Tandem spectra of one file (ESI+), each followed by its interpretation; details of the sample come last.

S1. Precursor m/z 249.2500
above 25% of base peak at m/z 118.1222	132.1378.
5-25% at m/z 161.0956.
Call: Formula: undetermined. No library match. tR 1475 s.

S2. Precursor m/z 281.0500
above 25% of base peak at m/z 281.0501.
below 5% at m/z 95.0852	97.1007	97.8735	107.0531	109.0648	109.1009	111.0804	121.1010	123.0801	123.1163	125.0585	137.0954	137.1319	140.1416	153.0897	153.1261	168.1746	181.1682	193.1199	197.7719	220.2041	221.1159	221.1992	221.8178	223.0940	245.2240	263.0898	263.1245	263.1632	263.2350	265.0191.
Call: By mass alone: 95.0852 C7H11+. Formula: undetermined. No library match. tR 1678 s.

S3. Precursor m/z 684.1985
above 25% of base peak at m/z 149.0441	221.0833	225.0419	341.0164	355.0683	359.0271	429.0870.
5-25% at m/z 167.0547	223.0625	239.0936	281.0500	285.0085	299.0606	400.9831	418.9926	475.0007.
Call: Likely siloxane background ion. tR 1627 s.

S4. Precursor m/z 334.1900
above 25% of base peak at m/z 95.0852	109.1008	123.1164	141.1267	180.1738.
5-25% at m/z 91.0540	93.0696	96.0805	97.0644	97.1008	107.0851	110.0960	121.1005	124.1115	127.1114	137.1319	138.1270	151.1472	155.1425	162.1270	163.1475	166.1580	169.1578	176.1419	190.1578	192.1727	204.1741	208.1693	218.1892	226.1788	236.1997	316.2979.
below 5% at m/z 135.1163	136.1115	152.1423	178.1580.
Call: By mass alone: 163.1475 C12H19+, 137.1319 C10H17+, 123.1164 C9H15+, 110.0960 C7H12N+, 109.1008 C8H13+, 107.0851 C8H11+, 97.1008 C7H13+, 96.0805 C6H10N+, 95.0852 C7H11+, 93.0696 C7H9+, 91.0540 C7H7+. Formula candidates: C21H24N3O+ (87% of fragment height); C19H29NO2P+ (96% of fragment height). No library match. tR 1535 s.

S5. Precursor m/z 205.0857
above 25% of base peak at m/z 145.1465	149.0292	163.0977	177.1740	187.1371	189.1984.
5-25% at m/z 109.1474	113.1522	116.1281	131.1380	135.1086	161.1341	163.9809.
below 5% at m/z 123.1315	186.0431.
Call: Ion formula probably C12H13O3+. This scan alone may not settle the call. Much of the strong signal is not assigned to this ion. tR 1587 s.

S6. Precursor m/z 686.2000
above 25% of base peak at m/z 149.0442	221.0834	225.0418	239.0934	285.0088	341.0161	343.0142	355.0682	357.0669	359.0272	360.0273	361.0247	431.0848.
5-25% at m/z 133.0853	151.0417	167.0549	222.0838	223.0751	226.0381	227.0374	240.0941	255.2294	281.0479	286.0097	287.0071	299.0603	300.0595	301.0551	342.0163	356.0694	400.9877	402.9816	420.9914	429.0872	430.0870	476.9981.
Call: Likely siloxane background ion. tR 1652 s.

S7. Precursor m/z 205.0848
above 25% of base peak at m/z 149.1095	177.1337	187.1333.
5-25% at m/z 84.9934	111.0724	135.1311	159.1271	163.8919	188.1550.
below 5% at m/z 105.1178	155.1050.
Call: The ion is C12H13O3+. This scan alone may not settle the call. Much of the strong signal is not assigned to this ion. tR 1648 s.

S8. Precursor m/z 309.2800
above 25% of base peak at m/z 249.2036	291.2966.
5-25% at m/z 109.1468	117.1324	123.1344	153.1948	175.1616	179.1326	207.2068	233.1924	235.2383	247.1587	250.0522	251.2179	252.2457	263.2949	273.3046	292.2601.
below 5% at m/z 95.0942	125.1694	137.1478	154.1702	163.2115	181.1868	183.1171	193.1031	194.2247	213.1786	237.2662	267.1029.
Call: Ion formula probably C20H37O2+. This scan alone may not settle the call. Much of the strong signal is not assigned to this ion. tR 1528 s.

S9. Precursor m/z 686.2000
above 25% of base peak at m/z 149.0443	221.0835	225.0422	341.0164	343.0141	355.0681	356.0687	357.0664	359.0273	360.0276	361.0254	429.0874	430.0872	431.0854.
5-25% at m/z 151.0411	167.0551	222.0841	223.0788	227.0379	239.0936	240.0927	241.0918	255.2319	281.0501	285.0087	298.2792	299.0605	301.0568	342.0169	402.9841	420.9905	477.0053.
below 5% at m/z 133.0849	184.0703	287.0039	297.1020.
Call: Likely siloxane background ion. tR 1563 s.

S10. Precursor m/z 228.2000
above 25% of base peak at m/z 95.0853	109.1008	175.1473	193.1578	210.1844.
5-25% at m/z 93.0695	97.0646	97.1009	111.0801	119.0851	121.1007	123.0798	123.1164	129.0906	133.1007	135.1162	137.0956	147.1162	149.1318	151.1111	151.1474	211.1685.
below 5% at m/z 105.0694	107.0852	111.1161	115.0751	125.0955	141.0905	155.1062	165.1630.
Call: Formula: undetermined. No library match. tR 1592 s.

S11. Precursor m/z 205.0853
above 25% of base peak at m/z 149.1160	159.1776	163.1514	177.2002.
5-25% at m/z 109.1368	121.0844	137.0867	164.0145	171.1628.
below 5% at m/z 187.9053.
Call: The ion is C12H13O3+. This scan alone may not settle the call. Much of the strong signal is not assigned to this ion. tR 1461 s.

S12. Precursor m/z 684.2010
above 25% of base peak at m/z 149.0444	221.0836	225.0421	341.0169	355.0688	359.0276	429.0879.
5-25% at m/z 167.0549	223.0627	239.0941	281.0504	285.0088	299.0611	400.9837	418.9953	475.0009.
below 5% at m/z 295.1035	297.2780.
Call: Likely siloxane background ion. tR 1504 s.

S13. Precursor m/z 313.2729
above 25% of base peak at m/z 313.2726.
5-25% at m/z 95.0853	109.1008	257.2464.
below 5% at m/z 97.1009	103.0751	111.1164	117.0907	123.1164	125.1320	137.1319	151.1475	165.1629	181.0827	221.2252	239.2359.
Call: Probably MG 16:0, C19H38O4, as [M+H-H2O]+. tR 1489 s.
Fragment ions: m/z 95.0853 C7H11+; m/z 97.1009 C7H13+; m/z 103.0751 C5H11O2+; m/z 109.1008 C8H13+; m/z 111.1164 C8H15+; m/z 117.0907 C6H13O2+ (loss of C13H24O); m/z 123.1164 C9H15+ (loss of C10H22O3); m/z 125.1320 C9H17+ (loss of C10H20O3); m/z 137.1319 C10H17+ (loss of C9H20O3); m/z 151.1475 C11H19+ (loss of C8H18O3); m/z 165.1629 C12H21+ (loss of C7H16O3); m/z 221.2252 C16H29+ (loss of C3H8O3); m/z 239.2359 C16H31O+ (loss of C3H6O2); m/z 257.2464 C16H33O2+ (loss of C3H4O); m/z 313.2726 C19H37O3+ precursor

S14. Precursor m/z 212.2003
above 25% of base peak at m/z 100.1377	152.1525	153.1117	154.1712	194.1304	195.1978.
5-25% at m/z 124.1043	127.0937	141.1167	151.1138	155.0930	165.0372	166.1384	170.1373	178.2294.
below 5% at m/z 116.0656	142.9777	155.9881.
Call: Ion formula probably C13H26NO+. This scan alone may not settle the call. Much of the strong signal is not assigned to this ion. tR 1511 s.

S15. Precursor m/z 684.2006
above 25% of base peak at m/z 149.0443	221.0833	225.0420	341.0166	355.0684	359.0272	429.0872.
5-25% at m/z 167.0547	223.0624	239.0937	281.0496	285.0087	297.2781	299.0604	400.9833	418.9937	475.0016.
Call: Likely siloxane background ion. tR 1565 s.

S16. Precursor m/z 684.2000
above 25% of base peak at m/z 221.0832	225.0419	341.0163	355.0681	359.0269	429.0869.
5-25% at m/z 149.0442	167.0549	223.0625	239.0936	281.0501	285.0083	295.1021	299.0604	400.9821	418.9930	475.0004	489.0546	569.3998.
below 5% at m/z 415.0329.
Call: Likely siloxane background ion. tR 1444 s.

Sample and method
Organism: Homo sapiens
MS platform: LTQ Orbitrap Velos
Run details: time: 36 h; treatment: icMERS-CoV infection; method: lipidomics LC-MS/MS, HSST3 column, positive mode; material: primary lung fibroblasts
Title: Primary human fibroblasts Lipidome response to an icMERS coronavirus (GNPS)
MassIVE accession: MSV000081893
